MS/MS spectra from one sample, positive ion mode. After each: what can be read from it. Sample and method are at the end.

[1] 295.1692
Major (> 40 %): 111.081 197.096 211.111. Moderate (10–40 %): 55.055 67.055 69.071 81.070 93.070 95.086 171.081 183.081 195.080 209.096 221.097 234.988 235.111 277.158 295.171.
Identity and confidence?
By mass alone: 111.081 C7H11O+, 95.086 C7H11+, 93.070 C7H9+, 81.070 C6H9+, 69.071 C5H9+, 67.055 C5H7+. Formula: undetermined. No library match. Observed at 269 s.

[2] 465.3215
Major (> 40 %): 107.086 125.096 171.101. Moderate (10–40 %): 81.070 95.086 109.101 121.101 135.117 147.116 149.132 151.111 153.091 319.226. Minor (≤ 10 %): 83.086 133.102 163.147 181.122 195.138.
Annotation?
By mass alone: 149.132 C11H17+, 133.102 C10H13+, 125.096 C8H13O+, 109.101 C8H13+, 107.086 C8H11+, 95.086 C7H11+, 83.086 C6H11+, 81.070 C6H9+. Formula: undetermined. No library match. Observed at 276 s.

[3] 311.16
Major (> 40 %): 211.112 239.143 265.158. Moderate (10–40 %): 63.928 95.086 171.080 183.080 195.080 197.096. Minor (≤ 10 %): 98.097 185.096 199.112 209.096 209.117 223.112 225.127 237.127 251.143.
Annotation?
By mass alone: 98.097 C6H12N+, 95.086 C7H11+. Formula: undetermined. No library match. Observed at 280 s.

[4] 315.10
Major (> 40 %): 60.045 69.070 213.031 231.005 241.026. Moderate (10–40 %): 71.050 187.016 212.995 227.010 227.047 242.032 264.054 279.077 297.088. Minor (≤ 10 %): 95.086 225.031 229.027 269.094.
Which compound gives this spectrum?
By mass alone: 95.086 C7H11+, 71.050 C4H7O+, 69.070 C5H9+, 60.045 C2H6NO+. Formula: undetermined. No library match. Observed at 283 s.

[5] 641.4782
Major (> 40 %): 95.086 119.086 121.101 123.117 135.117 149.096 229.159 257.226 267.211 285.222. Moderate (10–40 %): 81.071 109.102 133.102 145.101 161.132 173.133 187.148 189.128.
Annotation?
By mass alone: 173.133 C13H17+, 161.132 C12H17+, 149.096 C10H13O+, 145.101 C11H13+, 133.102 C10H13+, 123.117 C9H15+, 119.086 C9H11+, 109.102 C8H13+, 95.086 C7H11+, 81.071 C6H9+. Formula: undetermined. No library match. Observed at 284 s.

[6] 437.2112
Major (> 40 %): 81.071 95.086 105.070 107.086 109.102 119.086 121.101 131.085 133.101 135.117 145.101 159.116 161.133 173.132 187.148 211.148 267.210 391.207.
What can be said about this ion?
By mass alone: 173.132 C13H17+, 161.133 C12H17+, 145.101 C11H13+, 133.101 C10H13+, 131.085 C10H11+, 119.086 C9H11+, 109.102 C8H13+, 107.086 C8H11+, 105.070 C8H9+, 95.086 C7H11+, 81.071 C6H9+. Formula: undetermined. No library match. Observed at 284 s.

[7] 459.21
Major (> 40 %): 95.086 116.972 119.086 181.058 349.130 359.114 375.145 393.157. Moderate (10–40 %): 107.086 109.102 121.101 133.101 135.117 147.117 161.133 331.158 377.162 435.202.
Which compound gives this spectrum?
By mass alone: 161.133 C12H17+, 147.117 C11H15+, 133.101 C10H13+, 119.086 C9H11+, 109.102 C8H13+, 107.086 C8H11+, 95.086 C7H11+. Formula: undetermined. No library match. Observed at 295 s.

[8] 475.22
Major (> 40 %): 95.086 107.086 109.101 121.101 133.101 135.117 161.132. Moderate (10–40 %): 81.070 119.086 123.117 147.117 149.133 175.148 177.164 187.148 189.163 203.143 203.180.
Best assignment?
By mass alone: 161.132 C12H17+, 149.133 C11H17+, 147.117 C11H15+, 133.101 C10H13+, 123.117 C9H15+, 119.086 C9H11+, 109.101 C8H13+, 107.086 C8H11+, 95.086 C7H11+, 81.070 C6H9+. Formula: undetermined. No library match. Observed at 296 s.

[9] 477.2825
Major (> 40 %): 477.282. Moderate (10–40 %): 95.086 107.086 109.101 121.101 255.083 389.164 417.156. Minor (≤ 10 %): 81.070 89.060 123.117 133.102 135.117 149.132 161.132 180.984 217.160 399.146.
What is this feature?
By mass alone: 161.132 C12H17+, 133.102 C10H13+, 123.117 C9H15+, 109.101 C8H13+, 107.086 C8H11+, 95.086 C7H11+, 89.060 C4H9O2+, 81.070 C6H9+. Often a marker: 89.060 (polyethylene glycol unit); isomers are possible. Formula: undetermined. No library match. Observed at 302 s.

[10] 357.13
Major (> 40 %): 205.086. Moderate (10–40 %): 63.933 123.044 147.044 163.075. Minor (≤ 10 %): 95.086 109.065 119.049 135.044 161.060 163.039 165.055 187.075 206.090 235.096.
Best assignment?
By mass alone: 123.044 C7H7O2+. Formula: undetermined. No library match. Observed at 318 s.

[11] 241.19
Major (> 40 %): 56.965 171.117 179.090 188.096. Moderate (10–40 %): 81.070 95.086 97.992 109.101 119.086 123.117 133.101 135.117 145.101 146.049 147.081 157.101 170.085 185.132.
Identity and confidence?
By mass alone: 123.117 C9H15+, 109.101 C8H13+, 95.086 C7H11+, 81.070 C6H9+. Formula: undetermined. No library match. Observed at 320 s.

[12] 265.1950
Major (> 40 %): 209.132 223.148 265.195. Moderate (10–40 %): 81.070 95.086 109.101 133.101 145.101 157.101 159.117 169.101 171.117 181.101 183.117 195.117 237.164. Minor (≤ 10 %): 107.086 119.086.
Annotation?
By mass alone: 171.117 C13H15+, 169.101 C13H13+, 159.117 C12H15+, 157.101 C12H13+, 145.101 C11H13+, 133.101 C10H13+, 119.086 C9H11+, 109.101 C8H13+, 107.086 C8H11+, 95.086 C7H11+, 81.070 C6H9+. Formula: undetermined. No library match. Observed at 320 s.

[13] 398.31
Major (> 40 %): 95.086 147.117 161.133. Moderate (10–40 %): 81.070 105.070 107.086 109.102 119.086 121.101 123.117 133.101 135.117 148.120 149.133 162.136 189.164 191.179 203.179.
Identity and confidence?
By mass alone: 161.133 C12H17+, 149.133 C11H17+, 147.117 C11H15+, 133.101 C10H13+, 123.117 C9H15+, 119.086 C9H11+, 109.102 C8H13+, 107.086 C8H11+, 105.070 C8H9+, 95.086 C7H11+, 81.070 C6H9+. Formula: undetermined. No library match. Observed at 342 s.

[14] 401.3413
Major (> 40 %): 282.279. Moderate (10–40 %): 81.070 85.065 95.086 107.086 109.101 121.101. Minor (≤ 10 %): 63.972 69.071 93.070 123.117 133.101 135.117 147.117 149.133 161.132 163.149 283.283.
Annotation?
By mass alone: 163.149 C12H19+, 149.133 C11H17+, 123.117 C9H15+, 109.101 C8H13+, 107.086 C8H11+, 95.086 C7H11+, 93.070 C7H9+, 85.065 C5H9O+, 81.070 C6H9+. Formula: undetermined. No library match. Observed at 343 s.

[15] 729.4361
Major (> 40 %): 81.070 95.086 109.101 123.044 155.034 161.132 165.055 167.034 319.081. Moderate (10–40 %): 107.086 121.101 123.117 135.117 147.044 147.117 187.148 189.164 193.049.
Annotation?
By mass alone: 161.132 C12H17+, 147.117 C11H15+, 123.117 C9H15+, 123.044 C7H7O2+, 109.101 C8H13+, 107.086 C8H11+, 95.086 C7H11+, 81.070 C6H9+. Formula: undetermined. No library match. Observed at 349 s.

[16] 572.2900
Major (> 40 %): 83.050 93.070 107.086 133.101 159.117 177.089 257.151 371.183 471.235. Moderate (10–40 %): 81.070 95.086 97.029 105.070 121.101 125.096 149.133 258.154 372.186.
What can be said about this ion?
Ion C30H44NaO9+, likely [M+Na]+ of C30H44O9; structure open. The selected precursor is its M+1 isotope peak. Observed at 350 s.

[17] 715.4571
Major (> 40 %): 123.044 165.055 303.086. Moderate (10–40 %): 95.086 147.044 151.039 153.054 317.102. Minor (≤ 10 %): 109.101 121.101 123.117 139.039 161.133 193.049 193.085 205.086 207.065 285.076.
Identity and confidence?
By mass alone: 161.133 C12H17+, 153.054 C8H9O3+, 139.039 C7H7O3+, 123.117 C9H15+, 123.044 C7H7O2+, 109.101 C8H13+, 95.086 C7H11+. Formula: undetermined. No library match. Observed at 354 s.

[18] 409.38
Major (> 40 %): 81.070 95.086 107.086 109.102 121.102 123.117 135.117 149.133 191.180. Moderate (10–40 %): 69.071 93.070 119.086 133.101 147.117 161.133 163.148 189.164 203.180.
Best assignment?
By mass alone: 163.148 C12H19+, 161.133 C12H17+, 149.133 C11H17+, 147.117 C11H15+, 133.101 C10H13+, 123.117 C9H15+, 119.086 C9H11+, 109.102 C8H13+, 107.086 C8H11+, 95.086 C7H11+, 93.070 C7H9+, 81.070 C6H9+, 69.071 C5H9+. Formula: undetermined. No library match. Observed at 360 s.

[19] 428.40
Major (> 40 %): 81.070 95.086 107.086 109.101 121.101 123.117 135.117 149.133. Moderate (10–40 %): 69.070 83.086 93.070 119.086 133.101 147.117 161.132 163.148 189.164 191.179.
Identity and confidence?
By mass alone: 163.148 C12H19+, 161.132 C12H17+, 149.133 C11H17+, 147.117 C11H15+, 133.101 C10H13+, 123.117 C9H15+, 119.086 C9H11+, 109.101 C8H13+, 107.086 C8H11+, 95.086 C7H11+, 93.070 C7H9+, 83.086 C6H11+, 81.070 C6H9+, 69.070 C5H9+. Formula: undetermined. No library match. Observed at 361 s.

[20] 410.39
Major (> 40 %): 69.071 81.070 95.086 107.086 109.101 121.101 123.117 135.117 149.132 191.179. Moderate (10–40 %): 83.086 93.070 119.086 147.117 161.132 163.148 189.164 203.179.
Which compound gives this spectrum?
By mass alone: 163.148 C12H19+, 161.132 C12H17+, 149.132 C11H17+, 147.117 C11H15+, 123.117 C9H15+, 119.086 C9H11+, 109.101 C8H13+, 107.086 C8H11+, 95.086 C7H11+, 93.070 C7H9+, 83.086 C6H11+, 81.070 C6H9+, 69.071 C5H9+. Formula: undetermined. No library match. Observed at 361 s.

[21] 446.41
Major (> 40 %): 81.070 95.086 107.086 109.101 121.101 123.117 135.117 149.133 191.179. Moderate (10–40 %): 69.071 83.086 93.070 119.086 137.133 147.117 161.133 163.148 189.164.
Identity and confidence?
By mass alone: 163.148 C12H19+, 161.133 C12H17+, 149.133 C11H17+, 147.117 C11H15+, 137.133 C10H17+, 123.117 C9H15+, 119.086 C9H11+, 109.101 C8H13+, 107.086 C8H11+, 95.086 C7H11+, 93.070 C7H9+, 83.086 C6H11+, 81.070 C6H9+, 69.071 C5H9+. Formula: undetermined. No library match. Observed at 361 s.

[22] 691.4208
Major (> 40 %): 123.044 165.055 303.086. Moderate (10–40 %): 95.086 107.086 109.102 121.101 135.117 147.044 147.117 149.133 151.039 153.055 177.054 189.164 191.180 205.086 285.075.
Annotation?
By mass alone: 153.055 C8H9O3+, 149.133 C11H17+, 147.117 C11H15+, 123.044 C7H7O2+, 109.102 C8H13+, 107.086 C8H11+, 95.086 C7H11+. Formula: undetermined. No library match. Observed at 364 s.

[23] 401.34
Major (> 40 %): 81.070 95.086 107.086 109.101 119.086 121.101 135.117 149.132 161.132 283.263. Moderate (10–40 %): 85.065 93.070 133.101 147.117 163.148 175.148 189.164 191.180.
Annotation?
By mass alone: 163.148 C12H19+, 161.132 C12H17+, 149.132 C11H17+, 147.117 C11H15+, 133.101 C10H13+, 119.086 C9H11+, 109.101 C8H13+, 107.086 C8H11+, 95.086 C7H11+, 93.070 C7H9+, 85.065 C5H9O+, 81.070 C6H9+. Formula: undetermined. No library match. Observed at 369 s.

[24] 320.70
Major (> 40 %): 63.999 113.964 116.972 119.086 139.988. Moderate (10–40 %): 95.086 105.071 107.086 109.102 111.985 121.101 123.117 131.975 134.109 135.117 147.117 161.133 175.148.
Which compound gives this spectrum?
By mass alone: 119.086 C9H11+, 109.102 C8H13+, 107.086 C8H11+, 105.071 C8H9+, 95.086 C7H11+. Formula: undetermined. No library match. Observed at 379 s.

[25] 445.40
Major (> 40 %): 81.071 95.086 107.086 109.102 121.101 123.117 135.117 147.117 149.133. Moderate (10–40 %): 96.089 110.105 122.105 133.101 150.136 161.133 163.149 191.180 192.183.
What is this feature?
By mass alone: 163.149 C12H19+, 161.133 C12H17+, 149.133 C11H17+, 147.117 C11H15+, 133.101 C10H13+, 123.117 C9H15+, 109.102 C8H13+, 107.086 C8H11+, 95.086 C7H11+, 81.071 C6H9+. Formula: undetermined. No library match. Observed at 379 s.

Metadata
Sample origin: Euphorbiaceae
Mass spectrometer: Q-Exactive Plus
Preparation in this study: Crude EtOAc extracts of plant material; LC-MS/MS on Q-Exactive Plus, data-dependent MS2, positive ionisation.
Material: plant crude extract
Setting: New Caledonia
Extract: ethyl acetate
Method: Q-Exactive Plus, ddMS2, positive mode
Data set: New Caledonian Euphorbiaceae part2
